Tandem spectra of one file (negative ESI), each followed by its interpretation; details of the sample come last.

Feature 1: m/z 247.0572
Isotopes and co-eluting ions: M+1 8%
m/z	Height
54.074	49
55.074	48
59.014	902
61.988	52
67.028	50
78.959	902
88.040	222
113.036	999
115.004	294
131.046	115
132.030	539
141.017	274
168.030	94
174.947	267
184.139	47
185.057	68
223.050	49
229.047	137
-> [M-H]- of C8H12N2O7; a weak lead is Aspartyl-Aspartate, NC(CC(=O)O)C(=O)NC(CC(=O)O)C(=O)O or something close to it. Likely class: Carboxylic acids and derivatives. Retention 8.2 min. Energy setting: 77.
Candidates for C8H12N2O7 [M-H]-, with the chance of each: 65% Aspartyl-Aspartate, NC(CC(=O)O)C(=O)NC(CC(=O)O)C(=O)O; 5% 2-((S)-3-Amino-3-carboxypropanamido)succinic acid, NC(CC(=O)NC(CC(=O)O)C(=O)O)C(=O)O; 30% not listed
Assigned peaks: 59.014 C2H3O2- loss of C6H8N2O5; 88.040 C3H6NO2- loss of C5H5NO5; 113.036 C4H5N2O2- loss of C4H6O5; 115.004 C4H3O4- loss of C4H8N2O3; 131.046 C4H7N2O3- loss of C4H4O4; 132.030 C4H6NO4- loss of C4H5NO3; 168.030 C7H6NO4- loss of CH5NO3; 185.057 C7H9N2O4- loss of CH2O3; 229.047 C8H9N2O6- loss of H2O

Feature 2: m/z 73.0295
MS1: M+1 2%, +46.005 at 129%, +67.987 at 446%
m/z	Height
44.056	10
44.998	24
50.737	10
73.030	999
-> Composition C3H5O2-; not identified further. Retention 8.2 min. Energy setting: 77.
Candidates, with the chance of each: 10% propionate, CCC(=O)O as [M-H]-; 5% Hydroxyacetone, CC(=O)CO as [M-H]-; 3% Methyl acetate, COC(C)=O as [M-H]-; 3% Glycerol, OCC(O)CO as [M-H-H2O]-; 79% not listed
Assigned peaks: 44.998 CHO2- loss of C2H4; 73.030 C3H5O2- (precursor)

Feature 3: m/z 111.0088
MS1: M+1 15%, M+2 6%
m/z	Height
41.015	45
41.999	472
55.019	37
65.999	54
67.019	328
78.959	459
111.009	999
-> Composition C5H3O3-; not identified further. Retention 8.2 min. Energy setting: 77.

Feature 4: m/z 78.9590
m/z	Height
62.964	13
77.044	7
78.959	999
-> Likely inorganic or metal-containing ion. A better scan would help confirm this. Retention 8.3 min. Energy setting: 77.

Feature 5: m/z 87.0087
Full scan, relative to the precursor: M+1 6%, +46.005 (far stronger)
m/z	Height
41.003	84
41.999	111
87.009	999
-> Composition C3H3O3-; not identified further. Retention 8.2 min. Energy setting: 77.

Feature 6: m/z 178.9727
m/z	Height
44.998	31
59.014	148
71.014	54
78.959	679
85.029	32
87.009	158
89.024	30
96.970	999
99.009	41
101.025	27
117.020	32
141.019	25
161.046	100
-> Probably not a sample metabolite as such: salt cluster ion, C2H5O6PNa-. The spectrum may be mixed. Retention 8.2 min. Energy setting: 77.

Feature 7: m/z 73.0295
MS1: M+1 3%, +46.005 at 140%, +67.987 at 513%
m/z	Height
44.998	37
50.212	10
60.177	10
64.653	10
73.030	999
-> Composition C3H5O2-; not identified further. A better scan would help confirm this. Retention 8.2 min. Energy setting: 77.
Candidates, with the chance of each: 10% propionate, CCC(=O)O as [M-H]-; 5% Hydroxyacetone, CC(=O)CO as [M-H]-; 3% Glycerol, OCC(O)CO as [M-H-H2O]-; 3% Methyl acetate, COC(C)=O as [M-H]-; 79% not listed
Assigned peaks: 44.998 CHO2- loss of C2H4; 73.030 C3H5O2- (precursor)

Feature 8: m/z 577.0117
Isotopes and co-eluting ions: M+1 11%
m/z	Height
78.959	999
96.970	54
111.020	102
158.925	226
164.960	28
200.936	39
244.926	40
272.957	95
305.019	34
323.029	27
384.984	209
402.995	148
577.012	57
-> Ion C15H19N2O18P2-, likely [M-H]- of C15H20N2O18P2; structure open. Likely class: Pyrimidine nucleotides. Retention 8.2 min. Energy setting: 77.
Assigned peaks: 78.959 O3P-; 96.970 H2O4P-; 111.020 C4H3N2O2-; 244.926 C3H3O9P2-; 272.957 C5H7O9P2-; 384.984 C9H11N2O11P2- loss of C6H8O7; 402.995 C9H13N2O12P2- loss of C6H6O6; 577.012 C15H19N2O18P2- (precursor)

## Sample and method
Source: Mus musculus
Acquired on: Thermo orbitrap exploris 240
Material: differentiated brown adipocytes
Genotype: control (empty vector)
Treatment: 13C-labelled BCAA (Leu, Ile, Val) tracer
Time: 2 h
Sample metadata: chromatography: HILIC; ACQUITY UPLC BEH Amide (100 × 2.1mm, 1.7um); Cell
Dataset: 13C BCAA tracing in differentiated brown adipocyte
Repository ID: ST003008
